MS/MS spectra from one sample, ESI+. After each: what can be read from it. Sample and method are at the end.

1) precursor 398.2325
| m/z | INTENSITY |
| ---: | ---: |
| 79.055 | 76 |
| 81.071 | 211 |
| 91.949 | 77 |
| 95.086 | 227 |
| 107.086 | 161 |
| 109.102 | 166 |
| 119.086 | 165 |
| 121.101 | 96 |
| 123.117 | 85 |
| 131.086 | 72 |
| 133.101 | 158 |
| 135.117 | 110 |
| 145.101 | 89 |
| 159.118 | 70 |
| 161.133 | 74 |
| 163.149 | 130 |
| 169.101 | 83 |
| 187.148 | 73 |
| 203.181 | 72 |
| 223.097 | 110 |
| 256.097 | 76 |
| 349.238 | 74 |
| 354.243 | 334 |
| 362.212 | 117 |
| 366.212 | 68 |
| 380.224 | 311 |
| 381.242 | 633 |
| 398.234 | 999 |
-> Ion formula C24H32NO4+; adduct and structure open. (p = 0.99). Eluted at 10.9 min.
Peaks:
398.234 precursor
380.224 C24H30NO3+ loss of H2O
362.212 C24H28NO2+ loss of 2 H2O
354.243 C23H32NO2+ loss of CO2
256.097 C15H14NO3+ loss of C9H18O
223.097 C12H15O4+ loss of C12H17N
203.181 C15H23+ loss of C9H9NO4
187.148 C14H19+
169.101 C13H13+
163.149 C12H19+
161.133 C12H17+
159.118 C12H15+
145.101 C11H13+
135.117 C10H15+
133.101 C10H13+
131.086 C10H11+
123.117 C9H15+
121.101 C9H13+
119.086 C9H11+
109.102 C8H13+
107.086 C8H11+
95.086 C7H11+
81.071 C6H9+
79.055 C6H7+

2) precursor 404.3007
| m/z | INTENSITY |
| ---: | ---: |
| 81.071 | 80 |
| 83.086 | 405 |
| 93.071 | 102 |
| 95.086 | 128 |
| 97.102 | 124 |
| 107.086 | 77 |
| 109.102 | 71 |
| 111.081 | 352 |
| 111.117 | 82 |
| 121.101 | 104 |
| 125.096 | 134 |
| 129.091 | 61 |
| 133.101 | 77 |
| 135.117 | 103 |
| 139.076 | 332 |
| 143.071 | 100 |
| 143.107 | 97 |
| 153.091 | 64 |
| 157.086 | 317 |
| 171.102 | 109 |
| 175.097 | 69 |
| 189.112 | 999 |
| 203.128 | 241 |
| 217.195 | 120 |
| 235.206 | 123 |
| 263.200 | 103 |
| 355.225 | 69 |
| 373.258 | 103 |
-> Likely formula C21H38O6 ([M+NH4]+, ion C21H42NO6+). (p = 0.87). Eluted at 10.9 min.
Peaks:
217.195 C16H25+ loss of C5H17NO6
203.128 C10H19O4+
189.112 C9H17O4+
175.097 C8H15O4+
171.102 C9H15O3+
157.086 C8H13O3+
153.091 C9H13O2+
143.107 C8H15O2+
143.071 C7H11O3+
139.076 C8H11O2+
135.117 C10H15+
133.101 C10H13+
129.091 C7H13O2+
125.096 C8H13O+
121.101 C9H13+
111.117 C8H15+
111.081 C7H11O+
109.102 C8H13+
107.086 C8H11+
97.102 C7H13+
95.086 C7H11+
93.071 C7H9+
83.086 C6H11+
81.071 C6H9+

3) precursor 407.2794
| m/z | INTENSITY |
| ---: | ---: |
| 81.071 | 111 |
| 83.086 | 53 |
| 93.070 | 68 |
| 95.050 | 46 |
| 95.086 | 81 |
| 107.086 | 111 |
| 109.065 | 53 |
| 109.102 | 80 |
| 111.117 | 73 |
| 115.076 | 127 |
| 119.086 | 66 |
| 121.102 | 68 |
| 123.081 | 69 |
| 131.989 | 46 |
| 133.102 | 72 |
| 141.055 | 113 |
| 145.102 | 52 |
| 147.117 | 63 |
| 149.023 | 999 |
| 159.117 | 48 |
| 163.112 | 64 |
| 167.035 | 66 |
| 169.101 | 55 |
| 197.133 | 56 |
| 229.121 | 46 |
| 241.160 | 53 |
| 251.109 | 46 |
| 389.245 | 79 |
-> Likely formula C24H38O5 ([M+H]+, ion C24H39O5+). (p = 0.78). Eluted at 10.9 min.
Peaks:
197.133 C15H17+
167.035 C8H7O4+
163.112 C11H15O+
159.117 C12H15+
149.023 C8H5O3+
147.117 C11H15+
145.102 C11H13+
141.055 C7H9O3+
133.102 C10H13+
123.081 C8H11O+
121.102 C9H13+
119.086 C9H11+
115.076 C6H11O2+
111.117 C8H15+
109.102 C8H13+
109.065 C7H9O+
107.086 C8H11+
95.086 C7H11+
95.050 C6H7O+
93.070 C7H9+
83.086 C6H11+
81.071 C6H9+

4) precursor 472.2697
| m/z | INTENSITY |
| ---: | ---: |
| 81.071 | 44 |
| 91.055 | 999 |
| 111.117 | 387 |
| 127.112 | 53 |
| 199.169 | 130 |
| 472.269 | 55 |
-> Tentatively CC(C)C(=O)OCC(C)(C)C(OC(=O)c1ccccc1C(=O)OCc1ccccc1)C(C)C or a related isomer (C27H34O6, [M+NH4]+). Likely class: Benzene and substituted derivatives. (p = 0.53). Eluted at 11.0 min.
Peaks:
472.269 precursor
199.169 C12H23O2+
127.112 C8H15O+
111.117 C8H15+
91.055 C7H7+
81.071 C6H9+
Candidates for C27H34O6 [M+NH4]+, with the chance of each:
0.53 CC(C)C(=O)OCC(C)(C)C(OC(=O)c1ccccc1C(=O)OCc1ccccc1)C(C)C
0.03 CCC(OC(=O)c1ccccc1C(=O)OCc1ccccc1)C(C)C(C)(C)OC(=O)C(C)C
0.44 other

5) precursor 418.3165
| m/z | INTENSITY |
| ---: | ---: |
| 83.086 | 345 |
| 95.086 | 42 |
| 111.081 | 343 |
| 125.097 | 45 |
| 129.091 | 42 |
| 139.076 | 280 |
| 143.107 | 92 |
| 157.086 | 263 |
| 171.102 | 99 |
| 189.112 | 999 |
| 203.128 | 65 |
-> Likely formula C22H40O6 ([M+NH4]+, ion C22H44NO6+). (p = 0.87). Eluted at 11.0 min.
Peaks:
203.128 C10H19O4+
189.112 C9H17O4+
171.102 C9H15O3+
157.086 C8H13O3+
143.107 C8H15O2+
139.076 C8H11O2+
129.091 C7H13O2+
125.097 C8H13O+
111.081 C7H11O+
95.086 C7H11+
83.086 C6H11+

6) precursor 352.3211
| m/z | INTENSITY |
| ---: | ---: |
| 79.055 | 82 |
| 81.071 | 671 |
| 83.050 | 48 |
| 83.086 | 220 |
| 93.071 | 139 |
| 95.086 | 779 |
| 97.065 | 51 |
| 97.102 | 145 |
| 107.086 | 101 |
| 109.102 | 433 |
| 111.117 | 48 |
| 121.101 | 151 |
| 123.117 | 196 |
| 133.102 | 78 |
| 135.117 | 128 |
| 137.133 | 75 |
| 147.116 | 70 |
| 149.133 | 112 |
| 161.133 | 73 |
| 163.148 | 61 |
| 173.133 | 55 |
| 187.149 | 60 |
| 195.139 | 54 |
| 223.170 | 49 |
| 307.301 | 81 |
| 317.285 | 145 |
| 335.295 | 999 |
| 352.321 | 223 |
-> A weak lead: FA 22:3, C22H38O2, [M+NH4]+. (p = 0.55). Eluted at 11.0 min.
Peaks:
352.321 precursor
335.295 C22H39O2+ loss of NH3
317.285 C22H37O+ loss of H2O + NH3
307.301 C21H39O+ loss of CH3NO
223.170 C14H23O2+ loss of C8H19N
195.139 C12H19O2+ loss of C10H23N
187.149 C14H19+ loss of C8H23NO2
173.133 C13H17+ loss of C9H25NO2
163.148 C12H19+ loss of C10H23NO2
161.133 C12H17+ loss of C10H25NO2
149.133 C11H17+
147.116 C11H15+
137.133 C10H17+
135.117 C10H15+
133.102 C10H13+
123.117 C9H15+
121.101 C9H13+
111.117 C8H15+
109.102 C8H13+
107.086 C8H11+
97.102 C7H13+
97.065 C6H9O+
95.086 C7H11+
93.071 C7H9+
83.086 C6H11+
83.050 C5H7O+
81.071 C6H9+
79.055 C6H7+

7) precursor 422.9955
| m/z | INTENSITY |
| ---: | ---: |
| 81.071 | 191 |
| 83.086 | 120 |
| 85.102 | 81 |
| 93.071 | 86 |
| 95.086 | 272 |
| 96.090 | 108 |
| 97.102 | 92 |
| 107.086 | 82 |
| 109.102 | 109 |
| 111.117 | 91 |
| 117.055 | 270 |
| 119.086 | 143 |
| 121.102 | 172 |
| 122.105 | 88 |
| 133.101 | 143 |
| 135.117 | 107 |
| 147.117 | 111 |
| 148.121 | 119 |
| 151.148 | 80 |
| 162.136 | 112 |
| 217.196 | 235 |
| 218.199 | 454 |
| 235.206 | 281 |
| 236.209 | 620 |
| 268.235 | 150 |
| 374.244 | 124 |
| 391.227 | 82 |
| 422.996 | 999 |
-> By mass alone: 147.117 C11H15+, 135.117 C10H15+, 133.101 C10H13+, 121.102 C9H13+, 119.086 C9H11+, 117.055 C5H9O3+, 111.117 C8H15+, 109.102 C8H13+, 107.086 C8H11+, 97.102 C7H13+, 95.086 C7H11+, 93.071 C7H9+, 85.102 C6H13+, 81.071 C6H9+. Eluted at 11.1 min.

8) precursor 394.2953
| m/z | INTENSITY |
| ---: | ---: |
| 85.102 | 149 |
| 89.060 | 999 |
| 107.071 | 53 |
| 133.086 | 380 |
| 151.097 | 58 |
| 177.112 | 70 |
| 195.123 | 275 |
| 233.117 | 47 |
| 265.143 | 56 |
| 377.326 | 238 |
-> Tentative composition C23H40NO4+. (p = 0.55). Eluted at 11.1 min.
Peaks:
265.143 C15H21O4+ loss of C8H19N
151.097 C6H15O4+
107.071 C4H11O3+
85.102 C6H13+

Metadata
Source given for the study: environmental samples
Instrument: Q Exactive
Extract: solid-phase extraction, PPL cartridge
Material: seawater dissolved organic matter
Setting: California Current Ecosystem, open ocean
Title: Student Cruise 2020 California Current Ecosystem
